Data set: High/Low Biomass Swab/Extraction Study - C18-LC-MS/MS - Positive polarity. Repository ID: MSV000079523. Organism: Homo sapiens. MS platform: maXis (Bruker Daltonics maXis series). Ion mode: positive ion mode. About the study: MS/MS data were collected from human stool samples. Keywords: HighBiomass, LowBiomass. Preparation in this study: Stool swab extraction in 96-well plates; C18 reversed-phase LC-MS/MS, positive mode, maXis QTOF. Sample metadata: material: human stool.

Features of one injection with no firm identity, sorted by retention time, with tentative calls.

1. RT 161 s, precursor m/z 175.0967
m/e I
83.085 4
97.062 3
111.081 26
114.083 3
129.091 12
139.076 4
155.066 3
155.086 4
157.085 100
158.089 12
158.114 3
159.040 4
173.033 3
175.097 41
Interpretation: Likely formula C8H14O4 ([M+H]+, ion C8H15O4+). A better scan would help confirm this.
Peak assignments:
- 83.085 = C6H11+ loss of C2H4O4
- 111.081 = C7H11O+ loss of CH2O2 + H2O
- 129.091 = C7H13O2+ loss of CH2O2
- 139.076 = C8H11O2+ loss of 2 H2O
- 157.085 = C8H13O3+ loss of H2O
- 175.097 = C8H15O4+ precursor
Chance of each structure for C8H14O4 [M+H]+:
- Suberic acid, O=C(O)CCCCCCC(=O)O 0.17
- something else 0.83

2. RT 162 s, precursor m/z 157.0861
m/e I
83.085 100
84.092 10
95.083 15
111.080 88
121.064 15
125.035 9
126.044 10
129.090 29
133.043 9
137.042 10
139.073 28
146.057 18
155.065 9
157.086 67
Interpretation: Composition C8H13O3+; not identified further. A better scan would help confirm this.
Peak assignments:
- 83.085 = C6H11+ loss of C2H2O3
- 111.080 = C7H11O+ loss of CH2O2
- 121.064 = C8H9O+ loss of 2 H2O
- 157.086 = C8H13O3+ precursor
Chance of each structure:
- Suberic acid, O=C(O)CCCCCCC(=O)O as [M+H-H2O]+ 0.12
- 3,3,5-trimethyloxane-2,6-dione, CC1CC(C)(C)C(=O)OC1=O as [M+H]+ 0.06
- 3,3,5,5-tetramethyloxolane-2,4-dione, CC1(C)OC(=O)C(C)(C)C1=O as [M+H]+ 0.04
- something else 0.78

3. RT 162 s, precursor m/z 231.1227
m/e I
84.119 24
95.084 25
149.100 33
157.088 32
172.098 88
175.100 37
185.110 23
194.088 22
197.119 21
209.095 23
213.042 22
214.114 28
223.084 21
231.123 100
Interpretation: Best ion formula, uncertain: C11H19O5+. A better scan would help confirm this. Some main peaks are unassigned, so the spectrum may be mixed.

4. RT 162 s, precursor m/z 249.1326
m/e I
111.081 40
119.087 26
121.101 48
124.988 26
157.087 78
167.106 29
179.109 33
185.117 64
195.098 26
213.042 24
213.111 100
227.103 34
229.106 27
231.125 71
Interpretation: Best ion formula, uncertain: C11H21O6+. A better scan would help confirm this.

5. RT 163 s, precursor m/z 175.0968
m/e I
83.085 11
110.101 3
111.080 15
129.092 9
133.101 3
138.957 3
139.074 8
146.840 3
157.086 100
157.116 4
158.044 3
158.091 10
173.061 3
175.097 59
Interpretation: [M+H]+ of C8H14O4, probably Suberic acid, O=C(O)CCCCCCC(=O)O. Likely class: Fatty Acyls. A better scan would help confirm this.
Peak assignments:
- 83.085 = C6H11+ loss of C2H4O4
- 111.080 = C7H11O+ loss of CH2O2 + H2O
- 129.092 = C7H13O2+ loss of CH2O2
- 157.086 = C8H13O3+ loss of H2O
- 175.097 = C8H15O4+ precursor
Chance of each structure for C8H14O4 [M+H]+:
- Suberic acid, O=C(O)CCCCCCC(=O)O 0.73
- something else 0.27

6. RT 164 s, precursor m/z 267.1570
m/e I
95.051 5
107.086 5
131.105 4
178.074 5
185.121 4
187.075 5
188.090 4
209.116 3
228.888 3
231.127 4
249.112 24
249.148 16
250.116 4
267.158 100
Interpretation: No confident match or formula.

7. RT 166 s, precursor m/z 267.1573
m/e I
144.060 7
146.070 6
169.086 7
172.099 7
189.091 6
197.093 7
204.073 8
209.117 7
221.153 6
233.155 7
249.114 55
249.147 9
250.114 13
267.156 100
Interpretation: Best ion formula, uncertain: C15H23O4+. This spectrum alone may not be enough to confirm it.

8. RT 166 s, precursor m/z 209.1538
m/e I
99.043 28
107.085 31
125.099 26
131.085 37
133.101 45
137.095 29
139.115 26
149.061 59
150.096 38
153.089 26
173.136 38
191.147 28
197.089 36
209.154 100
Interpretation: Best ion formula, uncertain: C13H21O2+.

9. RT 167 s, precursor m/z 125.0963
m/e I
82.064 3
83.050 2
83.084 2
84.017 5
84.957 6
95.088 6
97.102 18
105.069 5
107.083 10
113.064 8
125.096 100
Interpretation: Likely formula C8H12O ([M+H]+, ion C8H13O+).

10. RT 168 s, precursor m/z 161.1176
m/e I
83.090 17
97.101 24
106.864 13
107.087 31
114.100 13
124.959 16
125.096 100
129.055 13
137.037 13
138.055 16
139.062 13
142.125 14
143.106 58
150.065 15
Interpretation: Likely formula C8H16O3 ([M+H]+, ion C8H17O3+). Some main peaks are unassigned, so the spectrum may be mixed.

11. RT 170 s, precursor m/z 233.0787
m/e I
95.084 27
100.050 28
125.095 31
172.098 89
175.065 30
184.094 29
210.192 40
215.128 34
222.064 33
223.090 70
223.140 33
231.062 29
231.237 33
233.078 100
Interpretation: Unknown.

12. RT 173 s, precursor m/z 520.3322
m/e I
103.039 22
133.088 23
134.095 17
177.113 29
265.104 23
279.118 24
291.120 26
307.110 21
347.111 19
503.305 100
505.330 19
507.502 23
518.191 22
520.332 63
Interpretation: Best ion formula, uncertain: C22H50NO12+. A better scan would help confirm this.

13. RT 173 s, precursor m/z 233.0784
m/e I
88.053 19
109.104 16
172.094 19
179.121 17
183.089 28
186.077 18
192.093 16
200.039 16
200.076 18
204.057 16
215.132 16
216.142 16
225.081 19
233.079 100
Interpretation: Best ion formula, uncertain: C11H14NaO4+. This ion alone may not settle the call. Some main peaks are unassigned, so the spectrum may be mixed.

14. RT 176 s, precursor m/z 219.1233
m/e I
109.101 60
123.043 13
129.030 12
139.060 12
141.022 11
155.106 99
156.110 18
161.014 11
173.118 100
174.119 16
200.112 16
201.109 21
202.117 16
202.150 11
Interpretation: Best ion formula, uncertain: C10H19O5+.
Peak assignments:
- 109.101 = C8H13+ loss of C2H6O5
- 123.043 = C7H7O2+ loss of C3H12O3
- 139.060 = C4H11O5+ loss of C6H8
- 155.106 = C9H15O2+ loss of CH2O2 + H2O
- 173.118 = C9H17O3+ loss of CH2O2

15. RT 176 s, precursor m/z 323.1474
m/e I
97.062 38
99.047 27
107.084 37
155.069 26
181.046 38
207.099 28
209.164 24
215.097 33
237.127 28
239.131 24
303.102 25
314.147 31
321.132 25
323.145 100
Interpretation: Best ion formula, uncertain: C15H24NaO6+. This spectrum alone may not be enough to confirm it.

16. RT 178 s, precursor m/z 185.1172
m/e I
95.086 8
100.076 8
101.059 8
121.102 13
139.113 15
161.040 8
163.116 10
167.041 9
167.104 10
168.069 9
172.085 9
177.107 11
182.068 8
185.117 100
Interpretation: Composition C10H17O3+; not identified further.

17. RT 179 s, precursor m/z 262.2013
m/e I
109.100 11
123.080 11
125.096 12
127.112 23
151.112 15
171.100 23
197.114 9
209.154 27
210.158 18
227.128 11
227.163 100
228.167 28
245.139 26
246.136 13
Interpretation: Best ion formula, uncertain: C13H28NO4+. A better scan would help confirm this.
Peak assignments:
- 109.100 = C8H13+ loss of C5H15NO4
- 123.080 = C8H11O+ loss of C5H17NO3
- 125.096 = C8H13O+ loss of C5H15NO3
- 127.112 = C8H15O+ loss of C5H13NO3
- 151.112 = C10H15O+ loss of C3H13NO3
- 209.154 = C13H21O2+ loss of 2 H2O + NH3
- 227.163 = C13H23O3+ loss of H2O + NH3

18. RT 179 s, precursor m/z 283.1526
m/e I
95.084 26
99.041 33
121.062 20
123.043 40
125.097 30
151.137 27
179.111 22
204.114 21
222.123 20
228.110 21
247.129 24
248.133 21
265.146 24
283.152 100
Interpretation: Best ion formula, uncertain: C15H23O5+. A better scan would help confirm this. Some main peaks are unassigned, so the spectrum may be mixed.

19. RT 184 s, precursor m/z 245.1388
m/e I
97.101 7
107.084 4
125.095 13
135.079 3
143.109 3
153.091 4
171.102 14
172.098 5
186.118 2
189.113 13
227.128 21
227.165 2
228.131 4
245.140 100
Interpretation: Composition C12H21O5+; not identified further.
Peak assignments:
- 97.101 = C7H13+ loss of C5H8O5
- 107.084 = C8H11+ loss of C4H10O5
- 125.095 = C8H13O+ loss of C4H8O4
- 135.079 = C9H11O+ loss of C3H10O4
- 153.091 = C9H13O2+ loss of C3H8O3
- 171.102 = C9H15O3+ loss of C3H6O2
- 189.113 = C9H17O4+ loss of C3H4O
- 227.128 = C12H19O4+ loss of H2O
- 245.140 = C12H21O5+ precursor

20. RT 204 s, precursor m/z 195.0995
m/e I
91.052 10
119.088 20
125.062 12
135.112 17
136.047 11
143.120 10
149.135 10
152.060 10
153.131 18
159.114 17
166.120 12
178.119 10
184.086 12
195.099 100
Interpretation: Composition C9H16NaO3+; not identified further. This ion alone may not settle the call. Some main peaks are unassigned, so the spectrum may be mixed.

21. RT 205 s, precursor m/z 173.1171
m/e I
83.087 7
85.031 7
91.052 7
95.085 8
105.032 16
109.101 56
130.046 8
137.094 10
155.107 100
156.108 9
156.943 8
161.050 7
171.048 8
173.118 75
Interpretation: Likely formula C9H16O3 ([M+H]+, ion C9H17O3+).
Peak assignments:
- 83.087 = C6H11+ loss of C3H6O3
- 95.085 = C7H11+ loss of C2H6O3
- 109.101 = C8H13+ loss of CH2O2 + H2O
- 155.107 = C9H15O2+ loss of H2O
- 173.118 = C9H17O3+ precursor

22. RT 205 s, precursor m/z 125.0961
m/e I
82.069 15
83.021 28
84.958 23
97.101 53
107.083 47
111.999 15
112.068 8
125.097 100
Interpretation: Best ion formula, uncertain: C8H13O+. A better scan would help confirm this.

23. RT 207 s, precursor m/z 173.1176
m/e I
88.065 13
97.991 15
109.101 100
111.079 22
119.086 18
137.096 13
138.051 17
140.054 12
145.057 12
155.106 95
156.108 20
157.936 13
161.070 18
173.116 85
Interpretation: Likely formula C9H16O3 ([M+H]+, ion C9H17O3+).
Peak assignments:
- 109.101 = C8H13+ loss of CH2O2 + H2O
- 111.079 = C7H11O+ loss of C2H6O2
- 119.086 = C9H11+ loss of 3 H2O
- 137.096 = C9H13O+ loss of 2 H2O
- 155.106 = C9H15O2+ loss of H2O
- 173.116 = C9H17O3+ precursor
Chance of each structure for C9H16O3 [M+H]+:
- Hexacyclonate, O=C(O)CC1(CO)CCCCC1 0.04
- 4-(3-hydroxypentan-3-yl)oxolan-2-one, CCC(O)(CC)C1COC(=O)C1 0.04
- CC(O)C1OC2(C)CCCC1O2 0.03
- something else 0.89

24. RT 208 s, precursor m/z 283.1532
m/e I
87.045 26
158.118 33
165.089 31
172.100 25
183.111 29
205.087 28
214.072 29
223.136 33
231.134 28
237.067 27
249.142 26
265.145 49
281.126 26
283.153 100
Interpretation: Composition C15H23O5+; not identified further. A better scan would help confirm this. Some main peaks are unassigned, so the spectrum may be mixed.

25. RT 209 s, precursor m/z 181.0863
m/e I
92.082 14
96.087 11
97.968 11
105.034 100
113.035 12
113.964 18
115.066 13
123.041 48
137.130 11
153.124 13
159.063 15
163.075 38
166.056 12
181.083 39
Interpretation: Likely formula C10H12O3 ([M+H]+, ion C10H13O3+).

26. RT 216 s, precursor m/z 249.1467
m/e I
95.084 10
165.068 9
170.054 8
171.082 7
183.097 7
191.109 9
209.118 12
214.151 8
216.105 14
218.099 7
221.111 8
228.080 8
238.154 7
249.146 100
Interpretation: Composition C13H22NaO3+; not identified further. This ion alone may not settle the call.

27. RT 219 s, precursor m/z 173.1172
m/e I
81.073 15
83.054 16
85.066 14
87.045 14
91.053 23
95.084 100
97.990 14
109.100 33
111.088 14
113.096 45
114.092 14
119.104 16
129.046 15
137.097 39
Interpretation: Composition C9H17O3+; not identified further.

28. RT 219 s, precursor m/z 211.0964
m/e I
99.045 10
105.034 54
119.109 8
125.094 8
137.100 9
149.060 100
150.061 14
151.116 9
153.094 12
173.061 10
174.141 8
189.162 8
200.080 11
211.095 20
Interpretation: Best ion formula, uncertain: C11H15O4+.
Peak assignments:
- 99.045 = C5H7O2+ loss of C6H8O2
- 105.034 = C7H5O+ loss of C4H10O3
- 149.060 = C9H9O2+ loss of C2H6O2
- 211.095 = C11H15O4+ precursor
Chance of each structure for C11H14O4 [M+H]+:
- 2-(2-Hydroxyethoxy)ethyl benzoate, O=C(OCCOCCO)c1ccccc1 0.29
- 2-(methoxymethoxy)ethyl benzoate, COCOCCOC(=O)c1ccccc1 0.04
- something else 0.67

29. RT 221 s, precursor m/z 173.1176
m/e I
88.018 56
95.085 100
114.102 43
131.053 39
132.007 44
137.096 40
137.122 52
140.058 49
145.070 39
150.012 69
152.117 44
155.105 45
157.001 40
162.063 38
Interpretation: Best ion formula, uncertain: C9H17O3+. Some main peaks are unassigned, so the spectrum may be mixed.
